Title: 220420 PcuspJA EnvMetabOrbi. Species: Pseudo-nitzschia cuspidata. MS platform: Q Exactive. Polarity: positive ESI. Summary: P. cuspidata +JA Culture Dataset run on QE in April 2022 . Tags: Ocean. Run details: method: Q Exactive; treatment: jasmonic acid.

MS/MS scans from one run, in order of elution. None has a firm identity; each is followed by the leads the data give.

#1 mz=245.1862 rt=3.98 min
[86.097; 44 "C5H12N+" | 107.049; 4 | 107.086; 3 | 121.065; 4 | 123.080; 4 | 131.086; 5 "C10H11+" | 132.089; 16 | 146.118; 100 "C7H16NO2+ (loss of C5H9NO)" | 149.096; 6 "C10H13O+ (loss of C2H12N2O2)" | 150.100; 6 | 153.055; 5 | 167.071; 3 | 185.165; 5 "C10H21N2O+ (loss of C2H4O2)" | 192.110; 9 | 195.066; 3 | 209.117; 4 | 210.121; 23 | 245.186; 11 "C12H25N2O3+ precursor"]
-> Ion C12H25N2O3+, likely [M+H]+ of C12H24N2O3; structure open. Likely class: Carboxylic acids and derivatives. A better scan would help confirm this. (p = 0.92)

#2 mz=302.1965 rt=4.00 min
[86.097; 69 | 119.085; 6 "C9H11+" | 132.102; 13 | 143.118; 100 | 165.091; 12 "C10H13O2+" | 167.071; 7 | 171.113; 17 | 179.107; 6 | 189.091; 10 "C12H13O2+" | 193.086; 6 | 207.067; 7 | 207.102; 26 "C12H15O3+ (loss of C3H13NO2)" | 221.117; 9 "C13H17O3+ (loss of C2H11NO2)" | 225.112; 20 "C12H17O4+ (loss of C3H11NO)" | 239.129; 7 "C13H19O4+ (loss of C2H9NO)" | 249.113; 7 | 267.122; 10 | 285.134; 8]
-> Ion formula probably C15H28NO5+. A better scan would help confirm this. (p = 0.80)

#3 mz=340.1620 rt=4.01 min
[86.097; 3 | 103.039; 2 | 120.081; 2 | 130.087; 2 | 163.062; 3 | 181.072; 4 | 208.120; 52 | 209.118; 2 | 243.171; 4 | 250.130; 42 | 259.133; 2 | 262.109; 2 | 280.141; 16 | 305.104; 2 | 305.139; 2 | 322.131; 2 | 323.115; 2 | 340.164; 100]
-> Precursor loses C2H4O2 to 280.141, C5H8O4 to 208.120. Small ions: 86.097 C5H12N+.

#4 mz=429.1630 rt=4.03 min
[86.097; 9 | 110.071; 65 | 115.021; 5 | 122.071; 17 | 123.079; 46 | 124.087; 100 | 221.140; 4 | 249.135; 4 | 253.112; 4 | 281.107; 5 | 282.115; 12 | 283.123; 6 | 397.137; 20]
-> Formula candidates: C18H29N4O4S2+ 0.30. Precursor loses CH4O to 397.137. Small ions: 124.087 C6H10N3+, 122.071 C6H8N3+, 110.071 C5H8N3+, 86.097 C5H12N+. Often a marker: 110.071 (histidine immonium); isomers are possible.

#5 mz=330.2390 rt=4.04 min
[84.081; 7 "C5H10N+" | 86.097; 100 "C5H12N+" | 121.065; 5 "C8H9O+" | 131.086; 14 "C10H11+" | 145.101; 5 "C11H13+" | 149.096; 10 "C10H13O+" | 163.112; 4 "C11H15O+" | 181.069; 5 | 188.074; 14 | 191.107; 8 | 199.181; 63 "C11H23N2O+" | 207.102; 5 | 209.117; 15 | 217.155; 4 "C10H21N2O3+" | 227.176; 17 "C12H23N2O2+" | 252.106; 6 | 295.117; 7 | 312.126; 32]
-> Ion C16H32N3O4+, likely [M+H]+ of C16H31N3O4; structure open. (p = 0.76)

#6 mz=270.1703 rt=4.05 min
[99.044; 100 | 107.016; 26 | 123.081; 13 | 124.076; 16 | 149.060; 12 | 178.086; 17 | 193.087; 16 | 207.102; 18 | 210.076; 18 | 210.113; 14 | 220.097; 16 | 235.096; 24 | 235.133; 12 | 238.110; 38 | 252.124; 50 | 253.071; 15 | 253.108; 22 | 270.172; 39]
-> Ion formula probably C14H24NO4+. This ion alone may not settle the call.

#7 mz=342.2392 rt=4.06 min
[86.097; 21 "C5H12N+" | 130.086; 100 "C6H12NO2+" | 133.086; 4 | 185.165; 18 "C10H21N2O+" | 213.160; 4 "C11H21N2O2+" | 229.155; 7 "C11H21N2O3+" | 250.130; 3]
-> Tentatively Leu-Ile-Pro, CCC(C)C(NC(=O)C(N)CC(C)C)C(=O)N1CCCC1C(=O)O or a related isomer (C17H31N3O4, [M+H]+). (p = 0.50)

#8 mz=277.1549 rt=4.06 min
[120.081; 37 "C8H10N+" | 130.086; 100 "C6H12NO2+" | 277.155; 12 "C15H21N2O3+ precursor"]
-> Ion C15H21N2O3+, likely [M+H]+ of C15H20N2O3; structure open. (p = 0.86).
Ranked candidates for C15H20N2O3 [M+H]+: COC(=O)C1CCCN1C(=O)C(N)Cc1ccccc1 (in silico) (0.10) | COC(=O)NC(C(=O)N1CCc2ccccc21)C(C)C (0.03) | none of these (0.87)

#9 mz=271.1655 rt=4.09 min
[86.097; 4 "C5H12N+" | 98.060; 100 "C5H8NO+" | 175.076; 3 | 193.086; 4 | 211.144; 78 "C11H19N2O2+ (loss of C2H4O2)" | 271.166; 56 "C13H23N2O4+ precursor"]
-> Ion formula probably C13H23N2O4+. (p = 0.82)

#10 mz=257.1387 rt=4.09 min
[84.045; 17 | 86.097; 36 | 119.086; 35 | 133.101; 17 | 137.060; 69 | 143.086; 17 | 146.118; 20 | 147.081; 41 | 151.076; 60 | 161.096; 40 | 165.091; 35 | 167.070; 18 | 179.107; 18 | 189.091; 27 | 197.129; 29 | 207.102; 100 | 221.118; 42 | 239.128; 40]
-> Precursor loses H2O to 239.128, 2 H2O to 221.118. Small ions: 167.070 C9H11O3+, 165.091 C10H13O2+, 151.076 C9H11O2+, 146.118 C7H16NO2+, 137.060 C8H9O2+, 119.086 C9H11+, 86.097 C5H12N+, 84.045 C4H6NO+. Often a marker: 86.097 (leucine or isoleucine immonium), 84.045 (glutamate or glutamine fragment); isomers are possible.

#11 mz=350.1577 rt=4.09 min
[86.097; 31 "C5H12N+" | 120.081; 59 "C8H10N+" | 166.048; 33 "C6H9NNaO3+" | 184.058; 5 "C6H11NNaO4+" | 203.139; 5 | 233.165; 36 | 261.160; 7 | 288.157; 3 | 332.147; 100 "C16H23NNaO5+ (loss of H2O)" | 350.160; 9 "C16H25NNaO6+ precursor"]
-> Ion C16H25NNaO6+, likely [M+Na]+ of C16H25NO6; structure open. Likely class: Carboxylic acids and derivatives. This ion alone may not settle the call. (p = 0.76)

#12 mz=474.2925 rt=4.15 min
[84.081; 10 "C5H10N+" | 86.097; 98 "C5H12N+" | 116.071; 13 "C5H10NO2+" | 120.081; 19 "C8H10N+" | 129.102; 11 "C6H13N2O+" | 131.082; 18 "C5H11N2O2+" | 143.118; 50 "C7H15N2O+" | 146.118; 100 "C7H16NO2+" | 159.077; 19 "C6H11N2O3+" | 171.113; 38 "C8H15N2O2+" | 201.124; 8 "C9H17N2O3+" | 217.155; 16 "C10H21N2O3+" | 240.134; 30 "C11H18N3O3+" | 258.146; 17 | 272.163; 10 | 304.187; 9 "C13H26N3O5+" | 311.172; 23 "C14H23N4O4+" | 329.183; 9 "C14H25N4O5+"]
-> Ion formula probably C21H40N5O7+. (p = 0.60)

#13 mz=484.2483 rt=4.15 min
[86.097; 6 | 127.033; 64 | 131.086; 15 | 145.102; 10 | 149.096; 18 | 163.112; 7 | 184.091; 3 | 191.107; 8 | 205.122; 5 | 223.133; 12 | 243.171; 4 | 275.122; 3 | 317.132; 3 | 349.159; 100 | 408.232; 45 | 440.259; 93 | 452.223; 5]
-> Formula candidates: C23H38N3O6S+ 0.23. Precursor loses CO2 to 440.259. Small ions: 163.112 C11H15O+, 149.096 C10H13O+, 145.102 C11H13+, 131.086 C10H11+, 86.097 C5H12N+.

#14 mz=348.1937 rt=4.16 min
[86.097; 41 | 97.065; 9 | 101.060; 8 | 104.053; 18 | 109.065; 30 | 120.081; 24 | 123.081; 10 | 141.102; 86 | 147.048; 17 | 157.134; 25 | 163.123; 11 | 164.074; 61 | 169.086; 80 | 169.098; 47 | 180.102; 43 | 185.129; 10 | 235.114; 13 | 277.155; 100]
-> Small ions: 169.086 C9H13O3+, 163.123 C10H15N2+, 157.134 C8H17N2O+, 141.102 C7H13N2O+, 120.081 C8H10N+, 109.065 C7H9O+, 101.060 C5H9O2+, 97.065 C6H9O+, 86.097 C5H12N+. Often a marker: 120.081 (phenylalanine immonium), 86.097 (leucine or isoleucine immonium); isomers are possible.

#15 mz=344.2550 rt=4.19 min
[86.097; 100 "C5H12N+" | 131.086; 5 "C10H11+" | 134.027; 11 | 145.101; 3 | 146.073; 6 | 185.165; 45 "C10H21N2O+" | 188.074; 4 | 189.091; 4 | 199.181; 31 "C11H23N2O+" | 213.160; 21 "C11H21N2O2+" | 227.176; 13 "C12H23N2O2+" | 231.171; 7 "C11H23N2O3+" | 245.186; 6 "C12H25N2O3+ (loss of C5H9NO)" | 291.123; 4 | 309.098; 5 | 309.129; 5 | 326.146; 5 | 327.107; 4]
-> Tentatively Val-Leu-Ile, CCC(C)C(NC(=O)C(CC(C)C)NC(=O)C(N)C(C)C)C(=O)O or a related isomer (C17H33N3O4, [M+H]+). Likely class: Polypeptides. (p = 0.50)

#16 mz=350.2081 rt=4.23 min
[86.097; 54 "C5H12N+" | 93.070; 6 "C7H9+" | 97.065; 15 "C6H9O+" | 101.060; 6 "C5H9O2+" | 109.065; 9 "C7H9O+" | 115.076; 14 "C6H11O2+" | 120.081; 100 "C8H10N+" | 123.081; 7 | 125.059; 6 "C7H9O2+" | 169.086; 14 "C9H13O3+" | 191.119; 18 | 195.102; 6 "C11H15O3+" | 233.165; 39 "C14H21N2O+" | 237.126; 12 "C15H15N3+•" | 261.160; 7 "C15H21N2O2+ (loss of C3H7NO2)" | 269.101; 7 | 283.082; 6 | 332.150; 6]
-> Ion formula probably C18H28N3O4+. (p = 0.57).
Ranked candidates for C18H27N3O4 [M+H]+: Leu-Phe-Ala, CC(C)CC(N)C(=O)NC(Cc1ccccc1)C(=O)NC(C)C(=O)O (0.26) | Phe-Leu-Ala, CC(C)CC(NC(=O)C(N)Cc1ccccc1)C(=O)NC(C)C(=O)O (0.06) | Ala-Phe-Leu, CC(C)CC(NC(=O)C(Cc1ccccc1)NC(=O)C(C)N)C(=O)O (0.05) | Ile-Phe-Ala, CCC(C)C(N)C(=O)NC(Cc1ccccc1)C(=O)NC(C)C(=O)O (0.03) | none of these (0.60)

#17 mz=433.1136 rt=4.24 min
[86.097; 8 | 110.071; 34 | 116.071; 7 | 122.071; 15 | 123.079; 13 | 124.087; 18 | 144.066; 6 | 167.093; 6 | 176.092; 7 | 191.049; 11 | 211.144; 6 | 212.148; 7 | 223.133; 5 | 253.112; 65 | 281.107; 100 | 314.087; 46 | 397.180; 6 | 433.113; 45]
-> Formula candidates: C14H21N6O8S+ 0.40. Small ions: 167.093 C7H11N4O+, 144.066 C6H10NO3+, 124.087 C6H10N3+, 122.071 C6H8N3+, 116.071 C5H10NO2+, 110.071 C5H8N3+, 86.097 C5H12N+. Often a marker: 110.071 (histidine immonium); isomers are possible.

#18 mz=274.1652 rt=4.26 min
[105.070; 4 "C8H9+" | 109.065; 5 "C7H9O+" | 119.086; 7 "C9H11+" | 121.101; 4 | 133.101; 5 | 137.060; 4 | 143.086; 6 "C11H11+" | 147.081; 11 "C10H11O+" | 151.076; 100 | 161.096; 10 "C11H13O+" | 163.112; 13 "C11H15O+" | 179.107; 17 "C11H15O2+ (loss of C2H9NO3)" | 189.091; 11 "C12H13O2+ (loss of CH11NO3)" | 197.081; 8 "C10H13O4+ (loss of C3H11NO)" | 207.102; 94 "C12H15O3+ (loss of CH9NO2)" | 221.117; 16 "C13H17O3+ (loss of 2 H2O + NH3)" | 225.076; 4 | 225.112; 83 "C12H17O4+ (loss of CH7NO)"]
-> Ion C13H24NO5+, likely [M+NH4]+ of C13H20O5; structure open. (p = 0.99)

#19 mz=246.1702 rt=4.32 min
[109.065; 20 "C7H9O+" | 115.076; 34 "C6H11O2+" | 116.079; 17 | 123.081; 26 | 137.060; 17 | 145.086; 30 "C7H13O3+" | 147.117; 19 "C11H15+ (loss of CH9NO4)" | 151.076; 39 "C9H11O2+ (loss of C3H13NO2)" | 155.070; 22 | 165.092; 18 "C10H13O2+ (loss of C2H11NO2)" | 169.086; 100 "C9H13O3+ (loss of C3H11NO)" | 179.070; 38 | 183.102; 22 "C10H15O3+ (loss of C2H9NO)" | 193.123; 18 "C12H17O2+ (loss of 2 H2O + NH3)" | 197.081; 61 | 211.097; 39 | 211.133; 21 "C12H19O3+ (loss of H2O + NH3)" | 229.107; 36]
-> Ion C12H24NO4+, likely [M+NH4]+ of C12H20O4; structure open. (p = 0.79)

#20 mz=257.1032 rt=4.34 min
[119.086; 2 "C9H11+" | 123.044; 8 "C7H7O2+" | 137.060; 3 "C8H9O2+" | 147.081; 4 "C10H11O+" | 151.076; 3 "C9H11O2+" | 161.096; 4 "C11H13O+ (loss of C2N4O)" | 165.055; 14 | 165.091; 26 | 179.107; 4 | 186.103; 34 "C11H12N3+ (loss of C2HNO2)" | 193.050; 13 | 207.066; 4 "C12H7N4+ (loss of CH6O2)" | 207.102; 11 | 214.098; 22 "C12H12N3O+ (loss of HNCO)" | 221.118; 4 | 225.077; 5 "C12H9N4O+ (loss of CH4O)" | 225.112; 4 | 257.104; 100 "C13H13N4O2+ precursor"]
-> Tentatively Lumiflavin, Cc1cc2nc3c(O)nc(=O)nc-3n(C)c2cc1C or a related isomer (C13H12N4O2, [M+H]+). A better scan would help confirm this. (p = 0.51).
Ranked candidates for C13H12N4O2 [M+H]+: Lumiflavin, Cc1cc2nc3c(O)nc(=O)nc-3n(C)c2cc1C (0.34) | none of these (0.66)

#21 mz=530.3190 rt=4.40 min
[84.045; 12 "C4H6NO+" | 84.081; 27 "C5H10N+" | 86.097; 100 "C5H12N+" | 116.071; 34 "C5H10NO2+" | 129.102; 23 "C6H13N2O+" | 143.118; 35 "C7H15N2O+" | 157.134; 11 "C8H17N2O+" | 171.113; 51 "C8H15N2O2+" | 176.092; 17 "C7H14NO4+" | 197.129; 10 "C10H17N2O2+" | 215.103; 20 "C9H15N2O4+" | 229.119; 59 "C10H17N2O4+" | 229.154; 33 "C11H21N2O3+" | 239.175; 12 "C13H23N2O2+" | 247.129; 17 "C10H19N2O5+" | 254.150; 12 "C12H20N3O3+" | 257.150; 25 "C12H21N2O4+" | 284.197; 30 "C14H26N3O3+"]
-> Ion formula probably C24H44N5O8+. (p = 0.57)

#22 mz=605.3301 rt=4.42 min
[84.045; 8 "C4H6NO+" | 86.097; 22 "C5H12N+" | 116.071; 10 "C5H10NO2+" | 120.081; 97 "C8H10N+" | 143.118; 16 "C7H15N2O+" | 171.113; 58 "C8H15N2O2+" | 181.097; 55 "C9H13N2O2+" | 199.108; 59 "C9H15N2O3+" | 221.129; 35 "C12H17N2O2+" | 231.113; 16 "C13H15N2O2+" | 237.124; 62 "C12H17N2O3+" | 249.124; 16 "C13H17N2O3+" | 328.166; 23 "C18H22N3O3+" | 338.172; 8 "C16H24N3O5+" | 346.177; 10 "C18H24N3O4+" | 348.157; 6 | 417.215; 18 | 435.224; 100 "C21H31N4O6+"]
-> Tentatively CC(C)CC(NC(=O)CN)C(=O)N1CCCC1C(=O)NC(Cc1ccccc1)C(=O)NC(C(=O)NC(C)C(=O)O)C(C)O or a related isomer (C29H44N6O8, [M+H]+). (p = 0.50)

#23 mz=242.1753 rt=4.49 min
[119.086; 36 "C9H11+" | 122.060; 26 | 125.096; 19 "C8H13O+" | 126.099; 24 | 128.034; 82 | 147.081; 24 "C10H11O+ (loss of C3H13NO2)" | 150.055; 21 | 150.100; 20 | 161.096; 23 "C11H13O+ (loss of C2H11NO2)" | 165.091; 79 "C10H13O2+ (loss of C3H11NO)" | 179.107; 19 "C11H15O2+ (loss of C2H9NO)" | 182.081; 52 | 183.102; 31 "C10H15O3+ (loss of C3H9N)" | 189.091; 27 | 207.102; 100 | 210.075; 28 | 224.136; 24 | 225.112; 79]
-> Ion formula probably C13H24NO3+. (p = 0.56)

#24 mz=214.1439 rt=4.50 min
[107.086; 7 "C8H11+" | 133.101; 7 | 135.117; 19 "C10H15+ (loss of CH5NO3)" | 161.096; 8 "C11H13O+ (loss of 2 H2O + NH3)" | 179.107; 33 "C11H15O2+ (loss of H2O + NH3)" | 197.117; 100 "C11H17O3+ (loss of NH3)"]
-> Likely Loliolide, CC1(C)CC(O)CC2(C)OC(=O)C=C12 (C11H16O3, [M+NH4]+). (p = 0.77).
Ranked candidates for C11H16O3 [M+NH4]+: Loliolide, CC1(C)CC(O)CC2(C)OC(=O)C=C12 (0.77) | 8-hydroxy-5,5-dimethyl-4-oxatricyclo[5.2.1.02,6]decan-3-one, CC1(C)OC(=O)C2C3CC(O)C(C3)C21 (0.07) | none of these (0.16)

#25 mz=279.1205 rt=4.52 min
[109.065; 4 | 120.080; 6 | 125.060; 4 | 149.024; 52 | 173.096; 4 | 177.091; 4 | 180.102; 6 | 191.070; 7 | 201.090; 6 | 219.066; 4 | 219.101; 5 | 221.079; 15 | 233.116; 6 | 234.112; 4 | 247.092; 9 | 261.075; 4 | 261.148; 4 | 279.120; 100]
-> Precursor loses CH2O2 to 233.116. Small ions: 125.060 C7H9O2+, 120.080 C8H10N+, 109.065 C7H9O+.
